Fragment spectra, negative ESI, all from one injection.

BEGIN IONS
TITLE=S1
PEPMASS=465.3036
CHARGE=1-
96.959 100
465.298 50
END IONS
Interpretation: [M-H]- of C27H46O4S; probably cholesterol sulfate, CC(C)CCCC(C)C1CCC2C3CC=C4CC(OS(=O)(=O)O)CCC4(C)C3CCC12C or a near isomer. Class: Steroids and steroid derivatives. Confidence 0.81.
Ranked candidates for C27H46O4S [M-H]-: cholesterol sulfate, CC(C)CCCC(C)C1CCC2C3CC=C4CC(OS(=O)(=O)O)CCC4(C)C3CCC12C 0.49; CC(CCC(C)(C)C)C1CCC2C3CC=C4CC(OS(=O)(=O)O)CCC4(C)C3CCC12C 0.05; CCC(C)CCC(C)C1CCC2C3CC=C4CC(OS(=O)(=O)O)CCC4(C)C3CCC12C (in silico) 0.03; something else 0.43
Fragment ions: 96.959 HO4S-; 465.298 C27H45O4S- precursor

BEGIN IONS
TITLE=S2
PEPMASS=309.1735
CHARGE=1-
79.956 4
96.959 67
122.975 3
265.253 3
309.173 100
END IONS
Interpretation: [M-H]- of C14H30O5S; probably C12-ae1s (tentative), CCCCCCCCCCCCOCCOS(=O)(=O)O or a near isomer. Class: Organic sulfuric acids and derivatives. Confidence 0.81.
Ranked candidates for C14H30O5S [M-H]-: C12-ae1s (tentative), CCCCCCCCCCCCOCCOS(=O)(=O)O 0.81; something else 0.19
Fragment ions: 96.959 HO4S-; 122.975 C2H3O4S-; 309.173 C14H29O5S- precursor

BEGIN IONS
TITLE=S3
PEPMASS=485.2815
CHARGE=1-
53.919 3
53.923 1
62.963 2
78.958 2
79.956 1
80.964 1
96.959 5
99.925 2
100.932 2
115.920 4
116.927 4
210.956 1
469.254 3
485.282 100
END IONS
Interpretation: Best ion formula, uncertain: C29H42O4P-.

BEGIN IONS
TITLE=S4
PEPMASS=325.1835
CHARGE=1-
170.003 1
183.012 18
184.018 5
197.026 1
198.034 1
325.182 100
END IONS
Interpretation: The ion is C18H29O3S-.

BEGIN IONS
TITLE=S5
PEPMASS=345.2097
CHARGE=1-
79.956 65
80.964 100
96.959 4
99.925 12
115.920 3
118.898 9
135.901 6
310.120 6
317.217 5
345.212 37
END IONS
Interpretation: Best ion formula, uncertain: C18H33O4S-. Another ion of the same compound would help confirm this. Confidence 0.71.
Fragment ions: 80.964 HO3S-; 96.959 HO4S-; 345.212 C18H33O4S- precursor

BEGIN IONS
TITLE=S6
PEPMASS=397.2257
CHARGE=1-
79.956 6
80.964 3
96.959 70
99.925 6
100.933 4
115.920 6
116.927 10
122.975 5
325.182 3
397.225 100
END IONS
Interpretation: Tentatively 2-[2-(2-dodecoxyethoxy)ethoxy]ethyl hydrogen sulfate, CCCCCCCCCCCCOCCOCCOCCOS(=O)(=O)O or a related isomer (C18H38O7S, [M-H]-). Class: Organic sulfuric acids and derivatives. Confidence 0.51.
Ranked candidates for C18H38O7S [M-H]-: 2-[2-(2-dodecoxyethoxy)ethoxy]ethyl hydrogen sulfate, CCCCCCCCCCCCOCCOCCOCCOS(=O)(=O)O 0.40; something else 0.60
Fragment ions: 96.959 HO4S-; 122.975 C2H3O4S-; 325.182 C18H29O3S- loss of H8O4; 397.225 C18H37O7S- precursor

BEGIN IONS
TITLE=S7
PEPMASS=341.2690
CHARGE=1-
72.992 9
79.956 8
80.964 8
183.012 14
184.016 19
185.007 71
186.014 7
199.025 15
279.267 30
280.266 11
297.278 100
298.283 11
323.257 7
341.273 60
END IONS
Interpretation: Ion C20H37O4-, likely [M-H]- of C20H38O4; structure open.

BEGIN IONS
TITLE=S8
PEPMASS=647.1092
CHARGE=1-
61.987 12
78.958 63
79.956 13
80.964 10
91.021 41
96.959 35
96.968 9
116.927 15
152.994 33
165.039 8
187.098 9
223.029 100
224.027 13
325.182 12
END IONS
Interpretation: Formula: undetermined. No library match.

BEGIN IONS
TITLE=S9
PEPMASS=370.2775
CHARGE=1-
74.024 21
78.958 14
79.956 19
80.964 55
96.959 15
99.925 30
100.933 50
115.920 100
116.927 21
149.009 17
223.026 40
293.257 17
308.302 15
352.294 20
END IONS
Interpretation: By mass alone: 74.024 C2H4NO2-. Commonly read as 74.024 (glycinate), though other structures fit. Formula: undetermined. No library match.

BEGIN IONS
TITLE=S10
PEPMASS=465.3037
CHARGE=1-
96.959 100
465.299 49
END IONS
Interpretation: [M-H]- of C27H46O4S; best candidate, uncertain: cholesterol sulfate, CC(C)CCCC(C)C1CCC2C3CC=C4CC(OS(=O)(=O)O)CCC4(C)C3CCC12C. Class: Steroids and steroid derivatives. Confidence 0.50.
Ranked candidates for C27H46O4S [M-H]-: cholesterol sulfate, CC(C)CCCC(C)C1CCC2C3CC=C4CC(OS(=O)(=O)O)CCC4(C)C3CCC12C 0.50; CC(CCC(C)(C)C)C1CCC2C3CC=C4CC(OS(=O)(=O)O)CCC4(C)C3CCC12C 0.11; CC(C)CCCC(C)C1CC2C3CC=C4CC(OS(=O)(=O)O)CCC4(C)C3CCC2(C)C1 0.04; something else 0.35
Fragment ions: 96.959 HO4S-; 465.299 C27H45O4S- precursor

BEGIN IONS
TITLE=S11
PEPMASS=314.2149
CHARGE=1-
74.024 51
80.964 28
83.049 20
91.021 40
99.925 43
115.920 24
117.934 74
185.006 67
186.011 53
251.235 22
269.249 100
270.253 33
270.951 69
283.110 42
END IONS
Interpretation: By mass alone: 74.024 C2H4NO2-. Commonly read as 74.024 (glycinate), though other structures fit. Formula: undetermined. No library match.

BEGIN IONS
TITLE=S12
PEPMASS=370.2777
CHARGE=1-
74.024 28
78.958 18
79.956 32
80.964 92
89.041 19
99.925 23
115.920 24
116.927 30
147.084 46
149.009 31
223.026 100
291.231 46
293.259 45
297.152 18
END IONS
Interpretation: By mass alone: 74.024 C2H4NO2-. Commonly read as 74.024 (glycinate), though other structures fit. Formula: undetermined. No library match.

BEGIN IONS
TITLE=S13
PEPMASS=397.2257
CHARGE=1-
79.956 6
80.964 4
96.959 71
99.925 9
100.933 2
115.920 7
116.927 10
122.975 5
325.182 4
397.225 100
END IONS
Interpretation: Tentatively 2-[2-(2-dodecoxyethoxy)ethoxy]ethyl hydrogen sulfate, CCCCCCCCCCCCOCCOCCOCCOS(=O)(=O)O or a related isomer (C18H38O7S, [M-H]-). Class: Organic sulfuric acids and derivatives. Confidence 0.51.
Ranked candidates for C18H38O7S [M-H]-: 2-[2-(2-dodecoxyethoxy)ethoxy]ethyl hydrogen sulfate, CCCCCCCCCCCCOCCOCCOCCOS(=O)(=O)O 0.40; something else 0.60
Fragment ions: 80.964 HO3S-; 96.959 HO4S-; 122.975 C2H3O4S-; 325.182 C18H29O3S- loss of H8O4; 397.225 C18H37O7S- precursor

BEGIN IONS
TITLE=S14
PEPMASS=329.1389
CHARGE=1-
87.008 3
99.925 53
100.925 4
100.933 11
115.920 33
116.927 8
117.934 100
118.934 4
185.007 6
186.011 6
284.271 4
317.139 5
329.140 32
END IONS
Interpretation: Best ion formula, uncertain: C19H21O5-. Much of the strong signal is not assigned to this ion.

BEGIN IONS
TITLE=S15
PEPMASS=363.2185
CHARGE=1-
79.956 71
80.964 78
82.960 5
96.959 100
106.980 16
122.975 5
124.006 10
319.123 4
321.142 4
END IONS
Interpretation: Ion C18H35O5S-, likely [M-H]- of C18H36O5S; structure open. Confidence 0.73.
Ranked candidates for C18H36O5S [M-H]-: 2-hydroxy-3-oxooctadecane-2-sulfonic acid, CCCCCCCCCCCCCCCC(=O)C(C)(O)S(=O)(=O)O 0.11; CCCCCCCCCCCCCCCC(=O)C(O)CS(=O)(=O)O (in silico) 0.05; 2-sulfooctadecanoic acid, CCCCCCCCCCCCCCCCC(C(=O)O)S(=O)(=O)O 0.04; something else 0.80
Fragment ions: 80.964 HO3S-; 96.959 HO4S-; 106.980 C2H3O3S-; 122.975 C2H3O4S-

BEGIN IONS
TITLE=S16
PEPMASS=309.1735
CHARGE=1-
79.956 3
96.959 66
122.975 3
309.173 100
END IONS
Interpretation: [M-H]- of C14H30O5S; probably C12-ae1s (tentative), CCCCCCCCCCCCOCCOS(=O)(=O)O or a near isomer. Class: Organic sulfuric acids and derivatives. Confidence 0.81.
Ranked candidates for C14H30O5S [M-H]-: C12-ae1s (tentative), CCCCCCCCCCCCOCCOS(=O)(=O)O 0.81; something else 0.19
Fragment ions: 96.959 HO4S-; 122.975 C2H3O4S-; 309.173 C14H29O5S- precursor

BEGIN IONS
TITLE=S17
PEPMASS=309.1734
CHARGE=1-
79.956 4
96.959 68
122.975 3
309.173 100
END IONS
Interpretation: [M-H]- of C14H30O5S; probably C12-ae1s (tentative), CCCCCCCCCCCCOCCOS(=O)(=O)O or a near isomer. Class: Organic sulfuric acids and derivatives. Confidence 0.81.
Ranked candidates for C14H30O5S [M-H]-: C12-ae1s (tentative), CCCCCCCCCCCCOCCOS(=O)(=O)O 0.81; something else 0.19
Fragment ions: 96.959 HO4S-; 122.975 C2H3O4S-; 309.173 C14H29O5S- precursor

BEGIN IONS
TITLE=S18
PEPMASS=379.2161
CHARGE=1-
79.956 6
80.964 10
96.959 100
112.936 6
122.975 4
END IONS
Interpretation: Ion C18H35O6S-, likely [M-H]- of C18H36O6S; structure open. Confidence 0.89.
Fragment ions: 80.964 HO3S-; 96.959 HO4S-

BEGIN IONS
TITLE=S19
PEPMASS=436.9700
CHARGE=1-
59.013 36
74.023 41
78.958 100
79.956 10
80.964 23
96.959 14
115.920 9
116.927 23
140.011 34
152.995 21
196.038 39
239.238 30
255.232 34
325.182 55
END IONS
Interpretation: By mass alone: 74.023 C2H4NO2-, 59.013 C2H3O2-. Commonly read as 74.023 (glycinate), though other structures fit. Formula: undetermined. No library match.

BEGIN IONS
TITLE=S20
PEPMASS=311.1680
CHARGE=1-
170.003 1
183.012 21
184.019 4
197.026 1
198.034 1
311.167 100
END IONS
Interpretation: Ion C17H27O3S-, likely [M-H]- of C17H28O3S; structure open.

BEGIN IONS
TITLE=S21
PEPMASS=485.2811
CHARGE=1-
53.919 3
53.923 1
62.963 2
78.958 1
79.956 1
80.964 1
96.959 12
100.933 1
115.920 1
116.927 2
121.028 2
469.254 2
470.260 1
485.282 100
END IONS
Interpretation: Best ion formula, uncertain: C29H42O4P-.

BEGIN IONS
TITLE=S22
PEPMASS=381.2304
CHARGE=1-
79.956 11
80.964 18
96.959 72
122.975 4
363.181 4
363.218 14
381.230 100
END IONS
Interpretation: Best ion formula, uncertain: C18H37O6S-. Confidence 0.58.
Fragment ions: 80.964 HO3S-; 96.959 HO4S-; 122.975 C2H3O4S-; 363.218 C18H35O5S- loss of H2O; 381.230 C18H37O6S- precursor

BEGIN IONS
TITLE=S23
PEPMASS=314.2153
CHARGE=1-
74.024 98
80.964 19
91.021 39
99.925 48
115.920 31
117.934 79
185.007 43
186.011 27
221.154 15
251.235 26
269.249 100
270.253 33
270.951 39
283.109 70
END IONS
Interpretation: By mass alone: 74.024 C2H4NO2-. Commonly read as 74.024 (glycinate), though other structures fit. Formula: undetermined. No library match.

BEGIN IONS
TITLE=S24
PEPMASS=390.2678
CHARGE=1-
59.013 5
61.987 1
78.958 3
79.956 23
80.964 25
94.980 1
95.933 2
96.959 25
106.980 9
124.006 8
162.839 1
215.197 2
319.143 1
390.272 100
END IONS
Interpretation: Ranked ion formulas (unconfirmed): C20H40NO4S- (70% of fragment height). Top candidate: [M-H]- of C20H41NO4S. Assuming C20H40NO4S-: fragment formulas: 124.006 C2H6NO3S-, 106.980 C2H3O3S-, 96.959 HO4S-, 94.980 CH3O3S-, 80.964 HO3S-, 59.013 C2H3O2-. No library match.

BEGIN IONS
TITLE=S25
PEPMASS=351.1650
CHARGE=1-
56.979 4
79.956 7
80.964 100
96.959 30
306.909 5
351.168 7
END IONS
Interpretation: Best ion formula, uncertain: C19H27O4S-. Confidence 0.63.
Fragment ions: 80.964 HO3S-; 96.959 HO4S-

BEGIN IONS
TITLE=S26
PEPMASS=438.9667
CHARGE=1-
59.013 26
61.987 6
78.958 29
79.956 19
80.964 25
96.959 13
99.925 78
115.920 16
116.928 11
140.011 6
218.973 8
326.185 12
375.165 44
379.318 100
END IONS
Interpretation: By mass alone: 59.013 C2H3O2-. Formula: undetermined. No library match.

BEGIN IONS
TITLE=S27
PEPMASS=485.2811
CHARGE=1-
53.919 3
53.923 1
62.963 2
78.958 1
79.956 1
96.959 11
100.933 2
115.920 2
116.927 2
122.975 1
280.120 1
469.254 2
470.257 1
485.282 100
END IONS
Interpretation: Best ion formula, uncertain: C29H42O4P-.

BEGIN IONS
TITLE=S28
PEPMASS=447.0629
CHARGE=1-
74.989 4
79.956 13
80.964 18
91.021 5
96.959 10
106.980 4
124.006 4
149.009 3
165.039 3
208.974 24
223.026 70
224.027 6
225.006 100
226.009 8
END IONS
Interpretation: The ion at 223.026 would be the monomer if this is a proton-bound dimer. Ranked ion formulas (unconfirmed): C17H20ClN2O8S- (89% of fragment height). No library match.

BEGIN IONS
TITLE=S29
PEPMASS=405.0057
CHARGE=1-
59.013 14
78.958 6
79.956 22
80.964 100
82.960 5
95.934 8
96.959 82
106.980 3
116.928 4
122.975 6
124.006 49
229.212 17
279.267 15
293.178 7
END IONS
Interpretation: Ranked ion formulas (unconfirmed): C13H13N2O9S2- (53% of fragment height). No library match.

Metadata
Organism listed for the study: Rattus norvegicus
Instrument: Thermo Q Exactive HF-X Orbitrap
Preparation in this study: Cells washed with PBS, quenched in methanol, extracted with methanol:water 4:1 by freeze-thaw, reconstituted in methanol:water 7:3. HSS T3 reversed-phase UPLC, Q Exactive HF-X, positive and negative ESI, full scan m/z 75-1000 with data-dependent MS2.
Sample metadata: method: negative ion mode, reversed phase HSS T3; material: Rat H9C2 cell line; chromatography: Reversed phase; ACQUITY UPLC HSS T3 (100 x 2.1mm,1.8um)
Dataset: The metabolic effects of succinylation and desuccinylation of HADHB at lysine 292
